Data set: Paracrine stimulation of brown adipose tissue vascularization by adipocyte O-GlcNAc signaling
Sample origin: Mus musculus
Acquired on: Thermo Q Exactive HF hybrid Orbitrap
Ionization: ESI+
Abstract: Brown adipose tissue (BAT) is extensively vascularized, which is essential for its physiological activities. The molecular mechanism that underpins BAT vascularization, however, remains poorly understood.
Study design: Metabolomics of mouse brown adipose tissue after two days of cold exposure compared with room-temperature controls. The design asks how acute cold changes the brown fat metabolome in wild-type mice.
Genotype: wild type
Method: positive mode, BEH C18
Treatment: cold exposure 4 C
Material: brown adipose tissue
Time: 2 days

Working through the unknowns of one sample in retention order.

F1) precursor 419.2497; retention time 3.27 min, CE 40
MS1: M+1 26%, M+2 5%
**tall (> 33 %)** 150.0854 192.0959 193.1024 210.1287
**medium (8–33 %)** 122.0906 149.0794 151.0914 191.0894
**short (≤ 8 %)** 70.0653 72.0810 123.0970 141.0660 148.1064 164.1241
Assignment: The ion at 210.1287 would be the monomer if this is a proton-bound dimer.

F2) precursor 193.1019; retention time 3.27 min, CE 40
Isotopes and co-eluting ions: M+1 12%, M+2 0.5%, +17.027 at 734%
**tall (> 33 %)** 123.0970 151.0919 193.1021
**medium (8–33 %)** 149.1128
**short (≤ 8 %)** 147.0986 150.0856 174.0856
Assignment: Mass differences fit C2H2O to 151.0919, CO2 to 149.1128.

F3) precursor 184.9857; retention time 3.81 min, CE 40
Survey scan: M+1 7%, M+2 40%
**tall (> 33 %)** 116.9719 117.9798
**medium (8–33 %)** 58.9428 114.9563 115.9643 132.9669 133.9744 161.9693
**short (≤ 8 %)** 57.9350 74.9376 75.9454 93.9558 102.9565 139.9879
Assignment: Likely inorganic or metal-containing ion. Estimated probability 0.80.

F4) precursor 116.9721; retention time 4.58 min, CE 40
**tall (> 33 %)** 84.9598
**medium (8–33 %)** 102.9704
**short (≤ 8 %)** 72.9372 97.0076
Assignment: Likely inorganic or metal-containing ion. Estimated probability 0.80. The spectrum may be mixed.

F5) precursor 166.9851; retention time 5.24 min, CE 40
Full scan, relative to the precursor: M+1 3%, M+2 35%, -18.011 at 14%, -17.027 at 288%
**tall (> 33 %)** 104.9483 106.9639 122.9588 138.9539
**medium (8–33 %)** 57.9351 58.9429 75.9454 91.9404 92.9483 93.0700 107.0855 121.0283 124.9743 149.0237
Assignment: Likely inorganic or metal-containing ion. Estimated probability 0.80.

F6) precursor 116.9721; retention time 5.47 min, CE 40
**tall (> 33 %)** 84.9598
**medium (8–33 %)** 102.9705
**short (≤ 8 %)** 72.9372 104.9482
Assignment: Likely inorganic or metal-containing ion. Estimated probability 0.80. The spectrum may be mixed.

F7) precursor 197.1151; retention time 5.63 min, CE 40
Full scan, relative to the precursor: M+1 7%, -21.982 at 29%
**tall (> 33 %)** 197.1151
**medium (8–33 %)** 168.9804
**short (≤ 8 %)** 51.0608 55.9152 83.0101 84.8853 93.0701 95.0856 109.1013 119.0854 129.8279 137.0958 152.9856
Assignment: Unassigned.

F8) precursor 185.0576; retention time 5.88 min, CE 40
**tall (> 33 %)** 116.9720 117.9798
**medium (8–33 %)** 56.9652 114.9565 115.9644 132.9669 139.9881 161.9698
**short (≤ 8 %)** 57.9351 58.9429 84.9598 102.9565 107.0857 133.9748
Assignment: The ion is C10H10NaO2+. This ion alone may not settle the call. Some main peaks are unassigned, so the spectrum may be mixed. The spectrum may be mixed.

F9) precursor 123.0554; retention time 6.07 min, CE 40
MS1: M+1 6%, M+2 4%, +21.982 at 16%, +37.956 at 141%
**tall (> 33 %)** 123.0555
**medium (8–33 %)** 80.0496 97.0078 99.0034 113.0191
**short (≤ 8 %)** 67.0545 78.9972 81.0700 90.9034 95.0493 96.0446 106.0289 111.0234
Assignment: [M+H]+ of C6H6N2O, probably Nicotinamide, NC(=O)c1cccnc1.

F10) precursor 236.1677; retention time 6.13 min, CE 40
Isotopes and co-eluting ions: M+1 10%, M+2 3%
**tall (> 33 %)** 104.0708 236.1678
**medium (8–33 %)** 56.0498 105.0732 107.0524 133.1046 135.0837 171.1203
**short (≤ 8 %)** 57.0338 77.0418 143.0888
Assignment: Tentative formulas, best first: C11H26NO2S+ (score 0.90, explains 85%). The first would be C11H25NO2S as [M+H]+. Assuming C11H26NO2S+: assigned ions: 171.1203 C10H19S+, 143.0888 C8H15S+, 135.0837 C6H15OS+, 133.1046 C7H17S+, 107.0524 C4H11OS+, 104.0708 C4H10NO2+, 77.0418 C3H9S+, 57.0338 C3H5O+, 56.0498 C3H6N+.

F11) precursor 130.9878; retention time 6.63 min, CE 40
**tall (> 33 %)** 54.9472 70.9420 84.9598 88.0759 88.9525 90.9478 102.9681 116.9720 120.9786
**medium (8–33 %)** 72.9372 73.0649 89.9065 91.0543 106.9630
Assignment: Likely inorganic or metal-containing ion. Estimated probability 0.80. The spectrum may be mixed.

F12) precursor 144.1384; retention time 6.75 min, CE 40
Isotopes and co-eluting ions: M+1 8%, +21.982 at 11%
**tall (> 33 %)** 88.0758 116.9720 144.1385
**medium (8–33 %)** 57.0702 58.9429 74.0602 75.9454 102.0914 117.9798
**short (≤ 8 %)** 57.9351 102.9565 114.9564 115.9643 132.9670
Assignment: The ion is C8H18NO+.

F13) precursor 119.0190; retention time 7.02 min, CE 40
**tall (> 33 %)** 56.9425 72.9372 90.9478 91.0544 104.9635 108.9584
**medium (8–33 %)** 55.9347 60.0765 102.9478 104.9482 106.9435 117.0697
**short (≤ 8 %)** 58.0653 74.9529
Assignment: Likely inorganic or metal-containing ion. Estimated probability 0.80. The spectrum may be mixed.

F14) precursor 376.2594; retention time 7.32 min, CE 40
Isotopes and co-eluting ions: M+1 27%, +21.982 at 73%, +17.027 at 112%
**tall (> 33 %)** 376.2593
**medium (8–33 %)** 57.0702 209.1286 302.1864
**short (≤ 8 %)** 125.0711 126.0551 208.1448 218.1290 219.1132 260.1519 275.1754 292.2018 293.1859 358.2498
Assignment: [M+H]+ of C21H33N3O3, probably CC(C)(C)C(=O)Nc1cc(NC(=O)C(C)(C)C)cc(NC(=O)C(C)(C)C)c1. Estimated probability 0.75.
Peak assignments: 57.0702 C4H9+ (*C(C)(C)C); 125.0711 C6H9N2O+; 126.0551 C6H8NO2+; 208.1448 C11H18N3O+; 209.1286 C11H17N2O2+; 218.1290 C12H16N3O+; 219.1132 C12H15N2O2+; 275.1754 C16H23N2O2+ (*c1cc(NC(=O)C(C)(C)C)cc(NC(=O)C(C)(C)C)c1); 292.2018 C16H26N3O2+ (*Nc1cc(NC(=O)C(C)(C)C)cc(NC(=O)C(C)(C)C)c1); 293.1859 C16H25N2O3+ (loss of C5H9N); 302.1864 C17H24N3O2+ (loss of C4H10O); 358.2498 C21H32N3O2+ (loss of H2O); 376.2593 precursor
Chance of each structure for C21H33N3O3 [M+H]+: CC(C)(C)C(=O)Nc1cc(NC(=O)C(C)(C)C)cc(NC(=O)C(C)(C)C)c1 (0.75); something else (0.25)

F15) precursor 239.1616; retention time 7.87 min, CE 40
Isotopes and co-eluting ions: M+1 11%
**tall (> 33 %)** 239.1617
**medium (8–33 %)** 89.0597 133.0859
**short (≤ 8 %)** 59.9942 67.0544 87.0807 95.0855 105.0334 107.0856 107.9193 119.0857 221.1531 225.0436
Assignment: Not annotated.
